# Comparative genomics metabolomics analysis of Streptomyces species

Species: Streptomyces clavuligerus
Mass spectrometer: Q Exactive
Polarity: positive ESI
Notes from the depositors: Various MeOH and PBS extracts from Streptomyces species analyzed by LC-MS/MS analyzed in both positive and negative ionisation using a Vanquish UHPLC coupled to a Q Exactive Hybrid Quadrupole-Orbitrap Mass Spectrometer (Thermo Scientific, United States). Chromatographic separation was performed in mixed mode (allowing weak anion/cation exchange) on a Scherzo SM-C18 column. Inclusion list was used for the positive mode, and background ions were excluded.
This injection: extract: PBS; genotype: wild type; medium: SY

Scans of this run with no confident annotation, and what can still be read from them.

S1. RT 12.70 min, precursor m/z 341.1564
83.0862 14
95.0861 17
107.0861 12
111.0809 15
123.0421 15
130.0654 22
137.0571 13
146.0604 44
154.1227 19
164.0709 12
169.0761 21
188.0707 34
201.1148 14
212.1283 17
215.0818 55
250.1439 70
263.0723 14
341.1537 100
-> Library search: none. Formula: undetermined. Low-mass fragments fit 130.0654 C9H8N+, 111.0809 C7H11O+, 107.0861 C8H11+, 95.0861 C7H11+, 83.0862 C6H11+.

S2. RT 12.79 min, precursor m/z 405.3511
81.0705 16 C6H9+
93.0704 15 C7H9+
95.0861 41 C7H11+
105.0703 14 C8H9+
107.0859 24 C8H11+
109.1016 39 C8H13+
119.0858 22 C9H11+
121.1015 28 C9H13+
133.1013 30 C10H13+
135.1171 14 C10H15+
145.1013 17 C11H13+
147.1170 18 C11H15+
159.1169 22 C12H15+
173.1326 18 C13H17+
189.1642 13 C14H21+
201.1638 27 C15H21+
387.1313 77
405.3505 100 precursor
-> Composition C30H45+; not identified further. Confidence 0.98.
Chance of each structure for C30H48O2 [M+H-2H2O]+: Ganodermadiol, CC(=CCCC(C)C1CCC2(C)C3=CCC4C(C)(CCC(O)C4(C)C)C3=CCC12C)CO, p=0.11; not listed, p=0.89

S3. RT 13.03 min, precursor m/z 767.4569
81.0706 35 C6H9+
95.0860 80 C7H11+
107.0859 38 C8H11+
109.1015 62 C8H13+
119.0860 38 C9H11+
121.1016 48 C9H13+
133.1015 42 C10H13+
135.1173 37 C10H15+
141.0182 96 C6H5O4+
147.1171 44 C11H15+
149.1325 37 C11H17+
161.1328 38 C12H17+
175.1485 35 C13H19+
203.1796 71 C15H23+
217.1957 35 C16H25+
229.1949 34 C17H25+
423.3617 100
441.3731 82 C30H49O2+
-> Composition C41H67O13+; not identified further. Confidence 1.00.

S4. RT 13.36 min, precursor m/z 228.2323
71.0862 3 C5H11+
74.0607 3 C3H8NO+
81.0705 9 C6H9+
83.0861 10 C6H11+
88.0762 13 C4H10NO+
93.0703 4 C7H9+
95.0860 21 C7H11+
97.0653 3 C6H9O+
97.1016 6 C7H13+
102.0917 8 C5H12NO+
105.0703 3
109.1016 11 C8H13+
119.0858 3
133.1011 4
175.1482 9
186.1853 9 C11H24NO+ (C3H6 lost)
193.1590 4
228.2321 100 precursor
-> [M+H]+ of C14H29NO; a weak lead is Tetradecanamide, CCCCCCCCCCCCCC(N)=O or something close to it. Confidence 0.67.
Chance of each structure for C14H29NO [M+H]+: Tetradecanamide, CCCCCCCCCCCCCC(N)=O, p=0.67; not listed, p=0.33

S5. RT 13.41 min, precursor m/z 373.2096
83.0861 1 C6H11+
95.0860 2 C7H11+
96.0425 4 C3H7NNaO+
97.0654 1 C6H9O+
97.1016 2 C7H13+
107.0858 1 C8H11+
111.0807 1 C7H11O+
121.1015 1 C9H13+
124.0371 15 C4H7NNaO2+
175.0480 1 C7H8N2NaO2+
181.1590 1
193.0589 1 C7H10N2NaO3+
289.0944 2
290.1722 2
329.2204 1
332.2283 2
345.2150 21 C18H30N2NaO3+ (CO lost)
373.2099 100 precursor
-> Best ion formula, uncertain: C19H30N2NaO4+. Confidence 0.51.

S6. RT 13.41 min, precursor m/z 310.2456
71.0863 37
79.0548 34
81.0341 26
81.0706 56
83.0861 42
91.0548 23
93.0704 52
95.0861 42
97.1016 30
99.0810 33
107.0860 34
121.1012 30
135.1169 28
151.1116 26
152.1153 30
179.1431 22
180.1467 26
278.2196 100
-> Composition C19H33O3+; not identified further. The selected precursor is its M+1 isotope peak. Confidence 0.95.

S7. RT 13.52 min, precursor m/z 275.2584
71.0863 44 C5H11+
79.0548 5 C6H7+
80.9486 6
85.1019 31 C6H13+
88.0763 6
89.0602 100
91.0547 5
105.0706 5
107.0707 69 C4H11O3+
133.1015 7
148.9625 5
154.9697 7
159.1345 5
187.0746 6
204.9847 72
222.9956 36
233.0808 13
257.2668 6
-> [M+H]+ of C16H34O3; a weak lead is 2-(2-dodecoxyethoxy)ethanol, CCCCCCCCCCCCOCCOCCO or something close to it. Confidence 0.56.
Chance of each structure for C16H34O3 [M+H]+: 2-(2-dodecoxyethoxy)ethanol, CCCCCCCCCCCCOCCOCCO, p=0.56; not listed, p=0.44

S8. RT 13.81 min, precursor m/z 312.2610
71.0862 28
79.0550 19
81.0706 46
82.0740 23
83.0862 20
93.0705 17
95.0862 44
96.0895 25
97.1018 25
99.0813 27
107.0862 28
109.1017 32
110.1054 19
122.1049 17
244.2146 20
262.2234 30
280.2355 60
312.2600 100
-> Best ion formula, uncertain: C19H35O3+. The selected precursor is its M+1 isotope peak. Confidence 0.90.

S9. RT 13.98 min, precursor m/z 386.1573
123.0419 5 C5H8NaO2+
138.0219 6
139.0374 7 C5H8NaO3+
184.2090 4
192.0269 41 C7H7NNaO4+
270.0835 8
270.1103 100 C14H17NNaO3+
368.1476 8 C19H23NNaO5+ (H2O lost)
375.4631 5
-> C19H25NNaO6+; most likely C19H25NO6 as [M+Na]+. No structure assigned. This ion alone may not settle the call. Confidence 0.89.

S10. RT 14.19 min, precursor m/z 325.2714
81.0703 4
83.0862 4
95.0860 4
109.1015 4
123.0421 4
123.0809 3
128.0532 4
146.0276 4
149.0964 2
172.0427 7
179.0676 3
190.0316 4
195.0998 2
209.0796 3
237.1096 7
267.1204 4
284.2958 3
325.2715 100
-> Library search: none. Formula: undetermined. Low-mass fragments fit 123.0809 C8H11O+, 109.1015 C8H13+, 95.0860 C7H11+, 83.0862 C6H11+, 81.0703 C6H9+.

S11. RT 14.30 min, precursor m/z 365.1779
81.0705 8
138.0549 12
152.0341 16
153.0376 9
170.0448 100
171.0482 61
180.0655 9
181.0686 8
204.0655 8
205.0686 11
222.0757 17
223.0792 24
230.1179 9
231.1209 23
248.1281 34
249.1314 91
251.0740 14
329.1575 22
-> Best ion formula, uncertain: C19H26NO6+. The selected precursor is its M+1 isotope peak.

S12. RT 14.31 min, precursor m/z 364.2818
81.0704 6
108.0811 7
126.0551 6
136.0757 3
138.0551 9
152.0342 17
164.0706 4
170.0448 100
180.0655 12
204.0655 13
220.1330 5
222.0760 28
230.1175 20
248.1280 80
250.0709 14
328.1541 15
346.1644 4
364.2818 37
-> Composition C20H39NNaO3+; not identified further. This ion alone may not settle the call. Some main peaks are unassigned, so the spectrum may be mixed.

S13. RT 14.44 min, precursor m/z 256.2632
71.0863 3 C5H11+
74.0605 4 C3H8NO+
81.0704 2 C6H9+
83.0860 1 C6H11+
88.0763 14 C4H10NO+
95.0860 3 C7H11+
102.0919 8 C5H12NO+
111.0443 2
112.0218 3
116.1071 3 C6H14NO+
124.1121 3 C8H14N+
137.0962 2
158.1534 2 C9H20NO+ (C7H14 lost)
182.0985 2
207.0851 1
210.0944 8
228.1047 5
256.2633 100 precursor
-> [M+H]+ of C16H33NO; a weak lead is Palmitamide, CCCCCCCCCCCCCCCC(N)=O or something close to it. Confidence 0.60.
Chance of each structure for C16H33NO [M+H]+: Palmitamide, CCCCCCCCCCCCCCCC(N)=O, p=0.29; not listed, p=0.71

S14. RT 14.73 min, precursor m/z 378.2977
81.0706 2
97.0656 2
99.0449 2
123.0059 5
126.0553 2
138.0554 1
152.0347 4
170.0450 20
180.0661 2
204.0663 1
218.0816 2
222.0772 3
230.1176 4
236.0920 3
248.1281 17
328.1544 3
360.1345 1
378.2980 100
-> Composition C21H41NNaO3+; not identified further. This ion alone may not settle the call.

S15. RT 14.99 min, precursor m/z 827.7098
71.0861 6 C5H11+
81.0705 12 C6H9+
83.0862 8 C6H11+
95.0861 20 C7H11+
98.9847 10
117.0917 6 C6H13O2+
137.8859 5
230.2286 5
283.8593 5
427.8011 5
452.7850 5
509.6947 4
559.4610 7
571.4701 6 C35H64NaO4+
590.5451 6
595.1783 5
662.3514 6
827.7106 100 precursor
-> Best ion formula, uncertain: C51H96NaO6+. The call may need more than this one scan. Confidence 0.77.

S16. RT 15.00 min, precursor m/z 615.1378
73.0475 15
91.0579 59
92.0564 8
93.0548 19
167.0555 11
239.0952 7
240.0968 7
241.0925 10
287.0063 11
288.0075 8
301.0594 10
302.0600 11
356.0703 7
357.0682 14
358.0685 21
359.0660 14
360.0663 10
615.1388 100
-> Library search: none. Formula: undetermined. Low-mass fragments fit 93.0548 C3H9O3+.

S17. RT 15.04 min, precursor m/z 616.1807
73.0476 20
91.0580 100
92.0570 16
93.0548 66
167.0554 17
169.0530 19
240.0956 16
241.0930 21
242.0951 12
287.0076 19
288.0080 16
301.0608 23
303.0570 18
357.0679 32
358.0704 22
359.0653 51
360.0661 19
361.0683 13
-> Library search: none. Formula: undetermined. Low-mass fragments fit 93.0548 C3H9O3+.

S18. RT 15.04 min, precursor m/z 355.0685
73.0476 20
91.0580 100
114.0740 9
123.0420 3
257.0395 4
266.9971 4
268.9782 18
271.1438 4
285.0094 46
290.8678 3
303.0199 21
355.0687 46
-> Reads as siloxane background ion. Confidence 0.95.

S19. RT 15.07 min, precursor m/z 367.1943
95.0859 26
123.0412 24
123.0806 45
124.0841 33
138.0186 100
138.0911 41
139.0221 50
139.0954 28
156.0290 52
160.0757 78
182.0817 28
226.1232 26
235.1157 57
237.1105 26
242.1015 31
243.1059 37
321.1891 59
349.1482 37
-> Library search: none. Formula: undetermined. Mass differences fit CH2O2 to 321.1891. Low-mass fragments fit 160.0757 C10H10NO+, 123.0806 C8H11O+, 95.0859 C7H11+.

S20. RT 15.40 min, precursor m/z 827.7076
81.0704 12 C6H9+
83.0864 6 C6H11+
91.9197 3
95.0859 13 C7H11+
97.1019 4 C7H13+
98.9850 8
104.0124 3
107.0862 3 C8H11+
109.1019 7 C8H13+
121.1017 3 C9H13+
123.1178 3 C9H15+
157.2069 3
185.8276 2
237.1097 2 C11H18NaO4+
481.1441 3
559.4641 3
757.0593 3
827.7109 100 precursor
-> Best ion formula, uncertain: C51H96NaO6+. The call may need more than this one scan. Confidence 0.61.

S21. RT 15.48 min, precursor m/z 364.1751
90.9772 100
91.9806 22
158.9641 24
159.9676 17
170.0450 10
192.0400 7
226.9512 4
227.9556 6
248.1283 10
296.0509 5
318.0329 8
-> Composition C19H26NO6+; not identified further. A better scan would help confirm this. Some main peaks are unassigned, so the spectrum may be mixed.

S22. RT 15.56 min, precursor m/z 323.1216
70.0659 4 C4H8N+
81.0342 9 C5H5O+
84.0814 3
120.0810 4
138.0527 18 C5H9NNaO2+
154.0837 7 C6H13NNaO2+
182.0789 42 C7H13NNaO3+
251.1369 31 C11H20N2NaO3+ (C2O3 lost)
279.1317 100 C12H20N2NaO4+ (CO2 lost)
323.1234 20 precursor
-> C13H20N2NaO6+; most likely C13H20N2O6 as [M+Na]+. No structure assigned. This ion alone may not settle the call. Confidence 0.83.

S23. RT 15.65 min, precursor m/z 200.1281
70.0659 6 C4H8N+
72.0815 5 C4H10N+
83.0498 3 C5H7O+
84.0814 12 C5H10N+
111.0446 4 C6H7O2+ (C4H11NO lost)
117.9598 6
125.9613 3
126.0916 18 C7H12NO+ (C3H6O2 lost)
128.9510 9
135.9456 2
135.9705 4
146.9614 9
152.1069 2 C9H14NO+ (CH4O2 lost)
153.9561 3
154.0862 3 C8H12NO2+ (C2H6O lost)
158.9609 3
182.1177 17 C10H16NO2+ (H2O lost)
200.1283 100 precursor
-> Composition C10H18NO3+; not identified further. A better scan would help confirm this. Confidence 0.97.
Chance of each structure for C10H17NO3 [M+H]+: Tussilagine, COC(=O)C1C2CCCN2CC1(C)O, p=0.28; CC(=O)C1CCCN1C1CCOC1O, p=0.03; not listed, p=0.69

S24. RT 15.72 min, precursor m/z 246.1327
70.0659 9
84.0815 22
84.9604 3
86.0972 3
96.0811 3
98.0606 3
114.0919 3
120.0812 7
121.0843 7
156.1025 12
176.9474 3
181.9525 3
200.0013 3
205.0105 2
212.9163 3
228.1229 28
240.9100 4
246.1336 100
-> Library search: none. Formula: undetermined. Mass differences fit H2O to 228.1229, C5H8O4 to 114.0919. Low-mass fragments fit 156.1025 C8H14NO2+, 120.0812 C8H10N+, 114.0919 C6H12NO+, 98.0606 C5H8NO+, 96.0811 C6H10N+, 84.0815 C5H10N+.

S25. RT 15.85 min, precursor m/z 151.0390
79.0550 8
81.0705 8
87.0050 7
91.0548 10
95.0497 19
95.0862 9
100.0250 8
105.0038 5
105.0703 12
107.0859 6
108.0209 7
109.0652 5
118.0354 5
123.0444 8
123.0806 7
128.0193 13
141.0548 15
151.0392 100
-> Composition C8H7O3+; not identified further.
